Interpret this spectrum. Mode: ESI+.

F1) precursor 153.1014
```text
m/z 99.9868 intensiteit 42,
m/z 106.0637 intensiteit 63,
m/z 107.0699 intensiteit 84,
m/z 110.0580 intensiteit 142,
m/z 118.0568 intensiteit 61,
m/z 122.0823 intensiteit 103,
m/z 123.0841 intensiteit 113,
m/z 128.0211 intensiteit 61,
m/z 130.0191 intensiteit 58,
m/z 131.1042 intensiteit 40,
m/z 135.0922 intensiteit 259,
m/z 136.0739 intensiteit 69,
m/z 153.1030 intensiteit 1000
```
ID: C8H13N2O+; most likely C8H12N2O as [M+H]+. No structure assigned. Confidence 0.84. Retention 4.5 min.
Chance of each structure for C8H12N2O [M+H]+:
Cc1cc(N)c(CCO)cn1 (in silico) 0.14
1-(1,2,3,3a-tetrahydrocyclopenta[c]pyrazol-4-yl)ethanol, CC(O)C1=CC=C2NNCC21 0.03
none of these 0.83

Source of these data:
Species: Escherichia coli
Mass spectrometer: maXis 4G
Sample metadata: medium: tryptic soy broth; extract: solid-phase extraction, methanol eluate; material: culture supernatant
Data set: AMG Bloom Attack
